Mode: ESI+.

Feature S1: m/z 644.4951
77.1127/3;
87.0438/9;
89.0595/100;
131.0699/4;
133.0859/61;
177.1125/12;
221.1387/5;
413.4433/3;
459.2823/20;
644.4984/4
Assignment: Ion C32H70NO11+, likely [M+NH4]+ of C32H66O11; structure open. Likely class: Organooxygen compounds. RT 9.4 min.
Ranked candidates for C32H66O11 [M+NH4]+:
- 0.37 CCCCCCCCCCCCOCCOCCOCCOCCOCCOCCOCCOCCOCCOCCO
- 0.06 CC(C)CC(C)CC(CC(C)C)OCCOCCOCCOCCOCCOCCOCCOCCOCCOCCO
- 0.04 CCCCCCCCCCC(C)OCCOCCOCCOCCOCCOCCOCCOCCOCCOCCO (in silico)
- 0.53 not listed
Annotated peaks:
- 644.4984 C32H70NO11+ precursor
- 221.1387 C10H21O5+
- 177.1125 C8H17O4+
- 133.0859 C6H13O3+
- 89.0595 C4H9O2+
- 87.0438 C4H7O2+

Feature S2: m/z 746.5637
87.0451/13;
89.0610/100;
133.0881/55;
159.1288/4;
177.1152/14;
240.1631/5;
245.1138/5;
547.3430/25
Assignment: Ion formula probably C37H80NO13+. The call may need more than this one scan. RT 9.5 min.

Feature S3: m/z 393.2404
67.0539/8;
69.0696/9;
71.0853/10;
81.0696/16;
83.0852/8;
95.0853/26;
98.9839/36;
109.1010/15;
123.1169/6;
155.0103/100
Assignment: Composition C19H38O6P+; not identified further. RT 9.5 min.
Annotated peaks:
- 155.0103 C3H8O5P+
- 123.1169 C9H15+
- 109.1010 C8H13+
- 98.9839 H4O4P+
- 95.0853 C7H11+
- 83.0852 C6H11+
- 81.0696 C6H9+
- 71.0853 C5H11+
- 69.0696 C5H9+
- 67.0539 C5H7+

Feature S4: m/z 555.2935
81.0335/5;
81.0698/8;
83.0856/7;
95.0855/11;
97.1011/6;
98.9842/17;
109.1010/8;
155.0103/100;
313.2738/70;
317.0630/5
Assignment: Likely the lipid LPI 16:0 (C25H49O12P, [M+H-H2O]+). RT 9.1 min.
Annotated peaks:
- 317.0630 C9H18O10P+
- 313.2738 C19H37O3+
- 155.0103 C3H8O5P+
- 109.1010 C8H13+
- 98.9842 H4O4P+
- 97.1011 C7H13+
- 95.0855 C7H11+
- 83.0856 C6H11+
- 81.0698 C6H9+
- 81.0335 C5H5O+

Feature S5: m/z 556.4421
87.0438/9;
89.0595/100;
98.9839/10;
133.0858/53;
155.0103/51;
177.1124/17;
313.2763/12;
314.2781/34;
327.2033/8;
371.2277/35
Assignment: Likely Octaethylene glycol monododecyl ether, CCCCCCCCCCCCOCCOCCOCCOCCOCCOCCOCCOCCO or a close isomer (C28H58O9, [M+NH4]+). Likely class: Organooxygen compounds. RT 9.2 min.
Ranked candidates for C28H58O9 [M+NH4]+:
- 0.70 Octaethylene glycol monododecyl ether, CCCCCCCCCCCCOCCOCCOCCOCCOCCOCCOCCOCCO
- 0.30 not listed
Annotated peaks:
- 371.2277 C16H35O9+
- 177.1124 C8H17O4+
- 133.0858 C6H13O3+
- 89.0595 C4H9O2+
- 87.0438 C4H7O2+

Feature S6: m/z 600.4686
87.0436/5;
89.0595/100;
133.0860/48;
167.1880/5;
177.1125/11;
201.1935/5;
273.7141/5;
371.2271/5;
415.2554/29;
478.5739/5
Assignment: Likely Polidocanol, CCCCCCCCCCCCOCCOCCOCCOCCOCCOCCOCCOCCOCCO or a close isomer (C30H62O10, [M+NH4]+). RT 9.1 min.
Ranked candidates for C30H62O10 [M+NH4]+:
- 0.84 Polidocanol, CCCCCCCCCCCCOCCOCCOCCOCCOCCOCCOCCOCCOCCO
- 0.16 not listed
Annotated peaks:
- 371.2271 C16H35O9+
- 177.1125 C8H17O4+
- 133.0860 C6H13O3+
- 89.0595 C4H9O2+
- 87.0436 C4H7O2+

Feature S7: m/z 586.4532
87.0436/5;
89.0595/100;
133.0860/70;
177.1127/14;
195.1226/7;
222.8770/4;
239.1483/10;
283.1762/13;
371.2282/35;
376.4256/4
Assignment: Ion C29H64NO10+, likely [M+NH4]+ of C29H60O10; structure open. RT 9.3 min.
Annotated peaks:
- 371.2282 C16H35O9+
- 239.1483 C10H23O6+
- 195.1226 C8H19O5+
- 177.1127 C8H17O4+
- 133.0860 C6H13O3+
- 89.0595 C4H9O2+
- 87.0436 C4H7O2+

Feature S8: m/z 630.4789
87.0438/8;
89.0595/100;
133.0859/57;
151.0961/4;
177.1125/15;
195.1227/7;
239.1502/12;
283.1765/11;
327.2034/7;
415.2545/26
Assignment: Ion C31H68NO11+, likely [M+NH4]+ of C31H64O11; structure open. RT 9.3 min.
Ranked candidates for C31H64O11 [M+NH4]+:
- 0.35 CCCCCCCCCCCOCCOCCOCCOCCOCCOCCOCCOCCOCCOCCO
- 0.07 CCCCCC(CCCCC)OCCOCCOCCOCCOCCOCCOCCOCCOCCOCCO
- 0.58 not listed
Annotated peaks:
- 415.2545 C18H39O10+
- 283.1765 C15H25NO4+•
- 195.1227 C8H19O5+
- 177.1125 C8H17O4+
- 151.0961 C6H15O4+
- 133.0859 C6H13O3+
- 89.0595 C4H9O2+
- 87.0438 C4H7O2+

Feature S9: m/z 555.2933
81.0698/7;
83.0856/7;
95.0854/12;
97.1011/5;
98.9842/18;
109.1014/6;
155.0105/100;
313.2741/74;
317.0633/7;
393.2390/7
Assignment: Likely the lipid LPI 16:0 (C25H49O12P, [M+H-H2O]+). RT 9.5 min.
Annotated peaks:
- 393.2390 C19H38O6P+
- 317.0633 C9H18O10P+
- 313.2741 C19H37O3+
- 155.0105 C3H8O5P+
- 109.1014 C8H13+
- 98.9842 H4O4P+
- 97.1011 C7H13+
- 95.0854 C7H11+
- 83.0856 C6H11+
- 81.0698 C6H9+

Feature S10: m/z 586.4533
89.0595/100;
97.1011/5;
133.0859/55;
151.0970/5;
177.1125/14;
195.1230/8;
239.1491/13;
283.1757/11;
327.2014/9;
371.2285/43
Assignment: Ion C29H64NO10+, likely [M+NH4]+ of C29H60O10; structure open. RT 9.5 min.
Annotated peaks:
- 371.2285 C16H35O9+
- 327.2014 C14H31O8+
- 283.1757 C12H27O7+
- 239.1491 C10H23O6+
- 195.1230 C8H19O5+
- 177.1125 C8H17O4+
- 151.0970 C6H15O4+
- 133.0859 C6H13O3+
- 97.1011 C7H13+
- 89.0595 C4H9O2+

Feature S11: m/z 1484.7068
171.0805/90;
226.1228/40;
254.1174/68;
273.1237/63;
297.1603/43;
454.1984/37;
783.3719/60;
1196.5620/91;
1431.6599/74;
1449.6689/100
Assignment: Precursor loses H2O + NH3 to 1449.6689. RT 9.2 min.

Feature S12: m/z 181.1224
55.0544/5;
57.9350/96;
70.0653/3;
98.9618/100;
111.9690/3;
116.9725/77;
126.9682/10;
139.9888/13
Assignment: Ion formula probably C11H17O2+. This scan alone may not settle the call. Some main peaks are unassigned, so the spectrum may be mixed. RT 9.2 min.

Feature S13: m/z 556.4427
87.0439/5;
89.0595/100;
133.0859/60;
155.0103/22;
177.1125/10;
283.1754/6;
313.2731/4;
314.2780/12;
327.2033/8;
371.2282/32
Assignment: Likely Octaethylene glycol monododecyl ether, CCCCCCCCCCCCOCCOCCOCCOCCOCCOCCOCCOCCO or a close isomer (C28H58O9, [M+NH4]+). RT 9.5 min.
Ranked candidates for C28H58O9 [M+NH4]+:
- 0.72 Octaethylene glycol monododecyl ether, CCCCCCCCCCCCOCCOCCOCCOCCOCCOCCOCCOCCO
- 0.28 not listed
Annotated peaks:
- 371.2282 C16H35O9+
- 283.1754 C12H27O7+
- 177.1125 C8H17O4+
- 133.0859 C6H13O3+
- 89.0595 C4H9O2+
- 87.0439 C4H7O2+

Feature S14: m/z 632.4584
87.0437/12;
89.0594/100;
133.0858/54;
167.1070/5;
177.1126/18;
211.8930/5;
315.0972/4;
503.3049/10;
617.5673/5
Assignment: [M+NH4]+ of C30H62O12; best candidate, uncertain: CCCCCCCCOCCOCCOCCOCCOCCOCCOCCOCCOCCOCCOCCO. Likely class: Organooxygen compounds. RT 9.2 min.
Ranked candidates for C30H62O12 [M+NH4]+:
- 0.60 CCCCCCCCOCCOCCOCCOCCOCCOCCOCCOCCOCCOCCOCCO
- 0.40 not listed
Annotated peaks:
- 503.3049 C22H47O12+
- 177.1126 C8H17O4+
- 167.1070 C10H15O2+
- 133.0858 C6H13O3+
- 89.0594 C4H9O2+
- 87.0437 C4H7O2+

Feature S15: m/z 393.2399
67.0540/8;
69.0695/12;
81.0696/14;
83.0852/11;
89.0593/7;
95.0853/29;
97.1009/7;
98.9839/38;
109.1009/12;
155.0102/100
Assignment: Composition C19H38O6P+; not identified further. Likely class: Glycerophospholipids. RT 9.2 min.
Annotated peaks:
- 155.0102 C3H8O5P+
- 109.1009 C8H13+
- 98.9839 H4O4P+
- 97.1009 C7H13+
- 95.0853 C7H11+
- 89.0593 C4H9O2+
- 83.0852 C6H11+
- 81.0696 C6H9+
- 69.0695 C5H9+
- 67.0540 C5H7+

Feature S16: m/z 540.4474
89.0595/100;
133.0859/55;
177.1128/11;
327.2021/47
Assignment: Tentatively CCCCCCCCCCCCCCOCCOCCOCCOCCOCCOCCOCCO or a related isomer (C28H58O8, [M+NH4]+). Likely class: Organooxygen compounds. RT 9.1 min.
Ranked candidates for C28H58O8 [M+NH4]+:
- 0.61 CCCCCCCCCCCCCCOCCOCCOCCOCCOCCOCCOCCO
- 0.39 not listed
Annotated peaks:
- 327.2021 C14H31O8+

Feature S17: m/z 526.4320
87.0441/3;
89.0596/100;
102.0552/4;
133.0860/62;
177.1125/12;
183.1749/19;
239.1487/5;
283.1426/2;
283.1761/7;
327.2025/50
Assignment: Ion C27H60NO8+, likely [M+NH4]+ of C27H56O8; structure open. Likely class: Organooxygen compounds. RT 9.3 min.
Ranked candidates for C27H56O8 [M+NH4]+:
- 0.18 CCCCCCCCCCCCCOCCOCCOCCOCCOCCOCCOCCO
- 0.06 CCCCCCCCCCCC(C)OCCOCCOCCOCCOCCOCCOCCO (in silico)
- 0.76 not listed
Annotated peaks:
- 239.1487 C10H23O6+
- 183.1749 C12H23O+

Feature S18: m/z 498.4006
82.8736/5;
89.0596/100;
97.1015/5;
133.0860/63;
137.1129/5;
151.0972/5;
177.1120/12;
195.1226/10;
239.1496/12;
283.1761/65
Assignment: Ion formula probably C25H56NO8+. RT 9.3 min.
Ranked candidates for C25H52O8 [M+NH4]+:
- 0.09 OCCCCCCCCCCCCCOCCOCCOCCOCCOCCOCCO (in silico)
- 0.03 CCCCCCCCCCCC(O)COCCOCCOCCOCCOCCOCCO (in silico)
- 0.88 not listed
Annotated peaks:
- 283.1761 C12H27O7+
- 239.1496 C10H23O6+
- 195.1226 C8H19O5+
- 177.1120 C8H17O4+
- 151.0972 C6H15O4+
- 133.0860 C6H13O3+
- 97.1015 C7H13+
- 89.0596 C4H9O2+

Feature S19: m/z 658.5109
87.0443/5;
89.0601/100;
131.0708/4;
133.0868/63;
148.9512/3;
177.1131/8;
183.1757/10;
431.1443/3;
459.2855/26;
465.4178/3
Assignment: Ion formula probably C33H72NO11+. The call may need more than this one scan. RT 9.3 min.
Ranked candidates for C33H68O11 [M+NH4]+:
- 0.12 C13-Alcohol-10-ethoxylate, CCCCCCCCCCCCCOCCOCCOCCOCCOCCOCCOCCOCCOCCOCCO
- 0.88 not listed
Annotated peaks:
- 133.0868 C6H13O3+
- 89.0601 C4H9O2+
- 87.0443 C4H7O2+

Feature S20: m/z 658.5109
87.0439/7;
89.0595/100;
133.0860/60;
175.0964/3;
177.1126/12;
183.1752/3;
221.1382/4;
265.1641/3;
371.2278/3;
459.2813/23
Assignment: Ion C33H72NO11+, likely [M+NH4]+ of C33H68O11; structure open. Likely class: Organooxygen compounds. RT 9.4 min.
Ranked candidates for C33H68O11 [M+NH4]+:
- 0.23 C13-Alcohol-10-ethoxylate, CCCCCCCCCCCCCOCCOCCOCCOCCOCCOCCOCCOCCOCCOCCO
- 0.20 CCCCCCCCCCCC(C)OCCOCCOCCOCCOCCOCCOCCOCCOCCOCCO
- 0.05 CC(C)CCCCCCCCCCOCCOCCOCCOCCOCCOCCOCCOCCOCCOCCO
- 0.52 not listed
Annotated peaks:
- 459.2813 C20H43O11+
- 221.1382 C10H21O5+
- 177.1126 C8H17O4+
- 133.0860 C6H13O3+
- 89.0595 C4H9O2+
- 87.0439 C4H7O2+

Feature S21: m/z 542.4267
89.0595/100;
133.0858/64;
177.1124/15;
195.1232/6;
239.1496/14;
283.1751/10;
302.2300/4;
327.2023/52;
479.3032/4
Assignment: Ion C27H60NO9+, likely [M+NH4]+ of C27H56O9; structure open. RT 9.2 min.
Ranked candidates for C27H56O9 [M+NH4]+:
- 0.14 CCCCCCCCCCCOCCOCCOCCOCCOCCOCCOCCOCCO
- 0.86 not listed
Annotated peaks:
- 327.2023 C14H31O8+
- 283.1751 C12H27O7+
- 239.1496 C10H23O6+
- 195.1232 C8H19O5+
- 177.1124 C8H17O4+
- 133.0858 C6H13O3+
- 89.0595 C4H9O2+

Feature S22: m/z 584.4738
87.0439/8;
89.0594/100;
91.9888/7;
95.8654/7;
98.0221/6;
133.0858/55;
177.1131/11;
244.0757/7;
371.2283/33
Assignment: Tentatively CCCCCCCCCCCCCCOCCOCCOCCOCCOCCOCCOCCOCCO or a related isomer (C30H62O9, [M+NH4]+). Likely class: Organooxygen compounds. RT 9.1 min.
Ranked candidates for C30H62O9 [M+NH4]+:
- 0.59 CCCCCCCCCCCCCCOCCOCCOCCOCCOCCOCCOCCOCCO
- 0.41 not listed
Annotated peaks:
- 371.2283 C16H35O9+
- 133.0858 C6H13O3+
- 89.0594 C4H9O2+
- 87.0439 C4H7O2+

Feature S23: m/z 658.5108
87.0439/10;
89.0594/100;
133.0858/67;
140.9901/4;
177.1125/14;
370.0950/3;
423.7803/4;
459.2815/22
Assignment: Ion C33H72NO11+, likely [M+NH4]+ of C33H68O11; structure open. Likely class: Organooxygen compounds. RT 9.2 min.
Ranked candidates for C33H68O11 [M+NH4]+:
- 0.23 C13-Alcohol-10-ethoxylate, CCCCCCCCCCCCCOCCOCCOCCOCCOCCOCCOCCOCCOCCOCCO
- 0.20 CCCCCCCCCCCC(C)OCCOCCOCCOCCOCCOCCOCCOCCOCCOCCO
- 0.05 CC(C)CCCCCCCCCCOCCOCCOCCOCCOCCOCCOCCOCCOCCOCCO
- 0.52 not listed
Annotated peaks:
- 177.1125 C8H17O4+
- 133.0858 C6H13O3+
- 89.0594 C4H9O2+
- 87.0439 C4H7O2+

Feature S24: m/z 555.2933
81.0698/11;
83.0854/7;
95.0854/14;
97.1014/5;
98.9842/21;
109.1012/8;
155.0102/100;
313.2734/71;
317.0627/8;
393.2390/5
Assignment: Likely the lipid LPI 16:0 (C25H49O12P, [M+H-H2O]+). RT 9.2 min.
Annotated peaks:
- 393.2390 C19H38O6P+
- 317.0627 C9H18O10P+
- 313.2734 C19H37O3+
- 155.0102 C3H8O5P+
- 109.1012 C8H13+
- 98.9842 H4O4P+
- 97.1014 C7H13+
- 95.0854 C7H11+
- 83.0854 C6H11+
- 81.0698 C6H9+

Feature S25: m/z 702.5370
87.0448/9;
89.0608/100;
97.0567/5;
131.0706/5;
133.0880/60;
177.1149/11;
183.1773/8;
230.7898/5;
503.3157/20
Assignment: Ion formula probably C35H76NO12+. RT 9.3 min.

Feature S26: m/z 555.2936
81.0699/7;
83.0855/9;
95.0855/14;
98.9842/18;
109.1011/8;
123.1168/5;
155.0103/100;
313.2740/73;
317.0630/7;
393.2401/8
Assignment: Likely the lipid LPI 16:0 (C25H49O12P, [M+H-H2O]+). RT 9.3 min.
Annotated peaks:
- 393.2401 C19H38O6P+
- 317.0630 C9H18O10P+
- 313.2740 C19H37O3+
- 155.0103 C3H8O5P+
- 123.1168 C9H15+
- 109.1011 C8H13+
- 98.9842 H4O4P+
- 95.0855 C7H11+
- 83.0855 C6H11+
- 81.0699 C6H9+

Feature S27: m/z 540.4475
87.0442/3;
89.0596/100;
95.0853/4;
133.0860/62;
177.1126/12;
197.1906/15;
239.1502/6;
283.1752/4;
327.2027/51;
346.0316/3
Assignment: Tentatively CCCCCCCCCCCCCCOCCOCCOCCOCCOCCOCCOCCO or a related isomer (C28H58O8, [M+NH4]+). Likely class: Organooxygen compounds. RT 9.5 min.
Ranked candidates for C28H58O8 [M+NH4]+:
- 0.60 CCCCCCCCCCCCCCOCCOCCOCCOCCOCCOCCOCCO
- 0.40 not listed
Annotated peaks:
- 283.1752 C12H27O7+
- 197.1906 C13H25O+

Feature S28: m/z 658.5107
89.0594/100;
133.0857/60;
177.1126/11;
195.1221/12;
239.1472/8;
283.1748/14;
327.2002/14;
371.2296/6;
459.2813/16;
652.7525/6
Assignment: Ion C33H72NO11+, likely [M+NH4]+ of C33H68O11; structure open. Likely class: Organooxygen compounds. RT 9.1 min.
Ranked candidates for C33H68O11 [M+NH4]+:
- 0.22 C13-Alcohol-10-ethoxylate, CCCCCCCCCCCCCOCCOCCOCCOCCOCCOCCOCCOCCOCCOCCO
- 0.20 CCCCCCCCCCCC(C)OCCOCCOCCOCCOCCOCCOCCOCCOCCOCCO
- 0.05 CC(C)CCCCCCCCCCOCCOCCOCCOCCOCCOCCOCCOCCOCCOCCO
- 0.53 not listed
Annotated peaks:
- 459.2813 C20H43O11+
- 327.2002 C14H31O8+
- 283.1748 C12H27O7+
- 195.1221 C8H19O5+
- 177.1126 C8H17O4+
- 133.0857 C6H13O3+
- 89.0594 C4H9O2+

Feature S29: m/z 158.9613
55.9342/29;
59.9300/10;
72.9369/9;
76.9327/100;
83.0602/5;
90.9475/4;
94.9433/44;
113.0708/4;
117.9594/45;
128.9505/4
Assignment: Reads as inorganic or metal-containing ion. RT 9.1 min.

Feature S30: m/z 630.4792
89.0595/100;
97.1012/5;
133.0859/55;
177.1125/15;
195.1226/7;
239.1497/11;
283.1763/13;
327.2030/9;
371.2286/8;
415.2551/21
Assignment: Ion C31H68NO11+, likely [M+NH4]+ of C31H64O11; structure open. RT 9.4 min.
Ranked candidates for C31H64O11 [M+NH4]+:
- 0.35 CCCCCCCCCCCOCCOCCOCCOCCOCCOCCOCCOCCOCCOCCO
- 0.07 CCCCCC(CCCCC)OCCOCCOCCOCCOCCOCCOCCOCCOCCOCCO
- 0.58 not listed
Annotated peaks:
- 415.2551 C18H39O10+
- 371.2286 C16H35O9+
- 239.1497 C10H23O6+
- 195.1226 C8H19O5+
- 177.1125 C8H17O4+
- 133.0859 C6H13O3+
- 97.1012 C7H13+
- 89.0595 C4H9O2+

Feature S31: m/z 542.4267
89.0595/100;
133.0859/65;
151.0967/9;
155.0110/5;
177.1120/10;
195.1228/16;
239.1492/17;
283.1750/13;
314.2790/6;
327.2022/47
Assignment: Ion C27H60NO9+, likely [M+NH4]+ of C27H56O9; structure open. RT 9.4 min.
Ranked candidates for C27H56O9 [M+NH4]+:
- 0.14 CCCCCCCCCCCOCCOCCOCCOCCOCCOCCOCCOCCO
- 0.86 not listed
Annotated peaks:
- 327.2022 C14H31O8+
- 283.1750 C12H27O7+
- 239.1492 C10H23O6+
- 195.1228 C8H19O5+
- 177.1120 C8H17O4+
- 151.0967 C6H15O4+
- 133.0859 C6H13O3+
- 89.0595 C4H9O2+

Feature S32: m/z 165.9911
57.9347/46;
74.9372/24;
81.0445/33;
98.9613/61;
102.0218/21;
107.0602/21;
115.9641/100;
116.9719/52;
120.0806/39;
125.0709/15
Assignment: Reads as inorganic or metal-containing ion. RT 9.5 min.

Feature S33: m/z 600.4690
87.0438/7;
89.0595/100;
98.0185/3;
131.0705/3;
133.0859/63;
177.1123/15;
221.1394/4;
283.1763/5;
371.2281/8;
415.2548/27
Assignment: Likely Polidocanol, CCCCCCCCCCCCOCCOCCOCCOCCOCCOCCOCCOCCOCCO or a close isomer (C30H62O10, [M+NH4]+). Likely class: Organooxygen compounds. RT 9.5 min.
Ranked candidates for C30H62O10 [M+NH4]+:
- 0.86 Polidocanol, CCCCCCCCCCCCOCCOCCOCCOCCOCCOCCOCCOCCOCCO
- 0.14 not listed
Annotated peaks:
- 415.2548 C18H39O10+
- 371.2281 C16H35O9+
- 177.1123 C8H17O4+
- 133.0859 C6H13O3+
- 89.0595 C4H9O2+
- 87.0438 C4H7O2+

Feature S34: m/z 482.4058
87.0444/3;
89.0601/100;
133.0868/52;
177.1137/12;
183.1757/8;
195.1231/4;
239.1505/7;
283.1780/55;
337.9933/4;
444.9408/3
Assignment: Ion C25H56NO7+, likely [M+NH4]+ of C25H52O7; structure open. Likely class: Organooxygen compounds. This scan alone may not settle the call. RT 9.5 min.
Ranked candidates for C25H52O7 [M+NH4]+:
- 0.25 CCCCCCCCCCCCCOCCOCCOCCOCCOCCOCCO
- 0.05 CCCCCCCCCCCC(C)OCCOCCOCCOCCOCCOCCO (in silico)
- 0.70 not listed
Annotated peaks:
- 195.1231 C8H19O5+

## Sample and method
Source: Amycolatopsis japonicum
Instrument: Orbitrap ID-X
Preparation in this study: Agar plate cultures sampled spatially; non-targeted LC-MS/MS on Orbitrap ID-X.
Setting: agar plate
Dataset: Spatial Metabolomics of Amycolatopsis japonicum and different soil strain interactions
